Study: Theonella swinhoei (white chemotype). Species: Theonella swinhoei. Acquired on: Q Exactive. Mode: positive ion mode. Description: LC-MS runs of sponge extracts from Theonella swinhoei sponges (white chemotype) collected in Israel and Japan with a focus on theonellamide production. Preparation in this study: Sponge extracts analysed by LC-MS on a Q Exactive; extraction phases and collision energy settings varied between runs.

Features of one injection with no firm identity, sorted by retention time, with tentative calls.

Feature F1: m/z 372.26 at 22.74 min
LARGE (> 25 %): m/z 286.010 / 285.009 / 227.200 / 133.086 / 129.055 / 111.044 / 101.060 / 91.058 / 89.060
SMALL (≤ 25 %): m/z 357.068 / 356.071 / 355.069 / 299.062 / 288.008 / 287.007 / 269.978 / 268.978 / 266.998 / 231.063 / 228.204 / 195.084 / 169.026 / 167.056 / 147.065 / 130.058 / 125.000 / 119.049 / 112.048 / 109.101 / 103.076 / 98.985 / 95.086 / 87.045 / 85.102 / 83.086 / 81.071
Small ions: 169.026 C6H5N2O4+, 111.044 C6H7O2+, 109.101 C8H13+, 103.076 C5H11O2+, 101.060 C5H9O2+, 95.086 C7H11+, 89.060 C4H9O2+, 87.045 C4H7O2+, 85.102 C6H13+. Possible markers: 89.060 (polyethylene glycol unit).

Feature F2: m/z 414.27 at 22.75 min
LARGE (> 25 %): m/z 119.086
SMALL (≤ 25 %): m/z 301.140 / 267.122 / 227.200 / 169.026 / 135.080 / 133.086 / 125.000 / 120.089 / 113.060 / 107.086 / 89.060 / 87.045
Small ions: 119.086 C9H11+, 89.060 C4H9O2+. Possible markers: 89.060 (polyethylene glycol unit).

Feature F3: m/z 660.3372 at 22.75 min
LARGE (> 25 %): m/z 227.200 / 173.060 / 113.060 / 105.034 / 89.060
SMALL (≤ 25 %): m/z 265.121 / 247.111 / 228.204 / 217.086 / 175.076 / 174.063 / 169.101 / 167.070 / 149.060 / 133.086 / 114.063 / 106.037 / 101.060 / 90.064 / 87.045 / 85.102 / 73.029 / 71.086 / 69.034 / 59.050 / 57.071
Small ions: 113.060 C6H9O2+, 89.060 C4H9O2+, 87.045 C4H7O2+, 73.029 C3H5O2+, 69.034 C4H5O+, 59.050 C3H7O+. Possible markers: 89.060 (polyethylene glycol unit).

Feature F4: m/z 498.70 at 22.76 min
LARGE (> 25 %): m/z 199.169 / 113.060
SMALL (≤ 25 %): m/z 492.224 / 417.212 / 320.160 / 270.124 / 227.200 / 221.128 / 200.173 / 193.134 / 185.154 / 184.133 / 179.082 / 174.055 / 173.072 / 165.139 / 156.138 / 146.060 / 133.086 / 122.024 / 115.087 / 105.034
Small ions: 115.087 C5H11N2O+, 113.060 C6H9O2+.

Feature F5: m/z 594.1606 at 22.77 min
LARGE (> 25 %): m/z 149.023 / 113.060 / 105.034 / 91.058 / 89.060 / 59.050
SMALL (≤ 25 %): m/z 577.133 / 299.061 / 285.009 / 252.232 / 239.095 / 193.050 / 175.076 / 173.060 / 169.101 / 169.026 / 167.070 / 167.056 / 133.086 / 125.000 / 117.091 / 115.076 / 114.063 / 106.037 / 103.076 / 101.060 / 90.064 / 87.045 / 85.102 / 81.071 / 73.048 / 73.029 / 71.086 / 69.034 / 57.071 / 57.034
Small ions: 117.091 C6H13O2+, 115.076 C6H11O2+, 113.060 C6H9O2+, 101.060 C5H9O2+, 89.060 C4H9O2+, 87.045 C4H7O2+, 81.071 C6H9+, 73.029 C3H5O2+, 71.086 C5H11+, 69.034 C4H5O+, 59.050 C3H7O+, 57.071 C4H9+, 57.034 C3H5O+. Possible markers: 89.060 (polyethylene glycol unit).

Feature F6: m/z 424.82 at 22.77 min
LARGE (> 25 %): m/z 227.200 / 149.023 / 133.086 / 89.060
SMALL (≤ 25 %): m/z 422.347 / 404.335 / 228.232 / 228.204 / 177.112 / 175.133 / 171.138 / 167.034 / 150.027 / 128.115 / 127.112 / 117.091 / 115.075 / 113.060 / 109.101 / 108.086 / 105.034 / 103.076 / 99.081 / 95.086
Small ions: 117.091 C6H13O2+, 109.101 C8H13+, 103.076 C5H11O2+, 89.060 C4H9O2+. Possible markers: 89.060 (polyethylene glycol unit).

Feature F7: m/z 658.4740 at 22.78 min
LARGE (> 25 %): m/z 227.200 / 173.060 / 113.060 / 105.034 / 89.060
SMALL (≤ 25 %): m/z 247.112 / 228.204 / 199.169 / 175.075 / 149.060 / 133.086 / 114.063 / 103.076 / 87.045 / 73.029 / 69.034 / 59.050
Small ions: 113.060 C6H9O2+, 89.060 C4H9O2+, 87.045 C4H7O2+, 69.034 C4H5O+, 59.050 C3H7O+. Possible markers: 89.060 (polyethylene glycol unit).

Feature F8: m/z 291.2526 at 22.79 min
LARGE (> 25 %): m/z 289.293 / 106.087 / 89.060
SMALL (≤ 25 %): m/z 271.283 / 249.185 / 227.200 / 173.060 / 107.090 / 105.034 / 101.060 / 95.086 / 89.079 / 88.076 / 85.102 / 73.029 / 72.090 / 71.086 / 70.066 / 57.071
Small ions: 89.060 C4H9O2+, 88.076 C4H10NO+, 85.102 C6H13+, 71.086 C5H11+, 57.071 C4H9+. Possible markers: 89.060 (polyethylene glycol unit).

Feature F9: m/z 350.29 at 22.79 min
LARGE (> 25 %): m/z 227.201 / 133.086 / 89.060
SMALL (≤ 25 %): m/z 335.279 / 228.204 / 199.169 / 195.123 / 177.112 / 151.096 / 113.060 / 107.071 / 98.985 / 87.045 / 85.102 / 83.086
Small ions: 113.060 C6H9O2+, 89.060 C4H9O2+, 87.045 C4H7O2+, 85.102 C6H13+. Possible markers: 89.060 (polyethylene glycol unit).

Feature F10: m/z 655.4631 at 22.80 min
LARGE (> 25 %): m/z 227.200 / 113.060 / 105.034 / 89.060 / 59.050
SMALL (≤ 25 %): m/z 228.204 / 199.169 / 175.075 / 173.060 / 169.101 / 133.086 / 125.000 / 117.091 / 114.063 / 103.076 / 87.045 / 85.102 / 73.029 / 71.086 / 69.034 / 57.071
Small ions: 113.060 C6H9O2+, 103.076 C5H11O2+, 89.060 C4H9O2+, 87.045 C4H7O2+, 69.034 C4H5O+, 59.050 C3H7O+. Possible markers: 89.060 (polyethylene glycol unit).

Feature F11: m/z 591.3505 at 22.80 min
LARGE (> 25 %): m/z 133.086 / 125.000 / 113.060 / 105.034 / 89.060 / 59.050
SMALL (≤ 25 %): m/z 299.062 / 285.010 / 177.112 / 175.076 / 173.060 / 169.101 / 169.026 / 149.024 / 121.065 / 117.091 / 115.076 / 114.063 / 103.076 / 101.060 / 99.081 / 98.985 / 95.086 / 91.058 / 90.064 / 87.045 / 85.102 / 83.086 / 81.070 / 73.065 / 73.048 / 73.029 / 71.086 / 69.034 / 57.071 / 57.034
Small ions: 117.091 C6H13O2+, 113.060 C6H9O2+, 101.060 C5H9O2+, 89.060 C4H9O2+, 87.045 C4H7O2+, 85.102 C6H13+, 73.065 C4H9O+, 73.029 C3H5O2+, 71.086 C5H11+, 69.034 C4H5O+, 59.050 C3H7O+, 57.071 C4H9+, 57.034 C3H5O+. Possible markers: 89.060 (polyethylene glycol unit).

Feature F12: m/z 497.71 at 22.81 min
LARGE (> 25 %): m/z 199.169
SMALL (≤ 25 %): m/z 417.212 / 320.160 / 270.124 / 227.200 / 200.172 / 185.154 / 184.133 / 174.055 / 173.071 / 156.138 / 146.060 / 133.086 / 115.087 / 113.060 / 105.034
Small ions: 115.087 C5H11N2O+, 113.060 C6H9O2+.

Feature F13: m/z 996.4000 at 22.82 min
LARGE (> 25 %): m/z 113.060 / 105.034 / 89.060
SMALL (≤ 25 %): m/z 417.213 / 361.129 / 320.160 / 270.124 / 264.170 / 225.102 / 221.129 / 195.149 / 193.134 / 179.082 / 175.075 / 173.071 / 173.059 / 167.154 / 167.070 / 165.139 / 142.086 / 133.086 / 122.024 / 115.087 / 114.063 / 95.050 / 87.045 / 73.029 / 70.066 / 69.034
Small ions: 122.024 C6H4NO2+, 115.087 C5H11N2O+, 113.060 C6H9O2+, 89.060 C4H9O2+, 87.045 C4H7O2+, 73.029 C3H5O2+, 70.066 C4H8N+, 69.034 C4H5O+. Possible markers: 89.060 (polyethylene glycol unit), 70.066 (proline immonium).

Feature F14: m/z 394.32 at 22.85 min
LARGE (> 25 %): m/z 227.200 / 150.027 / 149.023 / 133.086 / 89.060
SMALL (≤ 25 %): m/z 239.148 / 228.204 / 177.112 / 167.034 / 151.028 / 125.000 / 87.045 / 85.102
Small ions: 89.060 C4H9O2+, 85.102 C6H13+. Possible markers: 89.060 (polyethylene glycol unit).

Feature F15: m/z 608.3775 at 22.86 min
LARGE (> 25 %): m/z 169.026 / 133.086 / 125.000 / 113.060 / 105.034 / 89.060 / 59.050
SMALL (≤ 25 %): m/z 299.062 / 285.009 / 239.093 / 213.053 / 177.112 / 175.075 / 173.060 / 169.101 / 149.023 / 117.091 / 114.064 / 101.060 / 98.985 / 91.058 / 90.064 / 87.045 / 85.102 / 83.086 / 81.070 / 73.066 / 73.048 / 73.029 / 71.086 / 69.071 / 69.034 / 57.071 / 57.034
Small ions: 113.060 C6H9O2+, 89.060 C4H9O2+, 87.045 C4H7O2+, 85.102 C6H13+, 73.066 C4H9O+, 73.029 C3H5O2+, 71.086 C5H11+, 69.034 C4H5O+, 59.050 C3H7O+, 57.071 C4H9+. Possible markers: 89.060 (polyethylene glycol unit).

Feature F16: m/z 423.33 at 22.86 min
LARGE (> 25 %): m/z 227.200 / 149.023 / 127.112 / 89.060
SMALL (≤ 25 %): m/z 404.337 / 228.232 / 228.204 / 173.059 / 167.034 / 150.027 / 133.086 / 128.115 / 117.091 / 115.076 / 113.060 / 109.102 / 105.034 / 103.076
Small ions: 117.091 C6H13O2+, 109.102 C8H13+, 103.076 C5H11O2+, 89.060 C4H9O2+. Possible markers: 89.060 (polyethylene glycol unit).
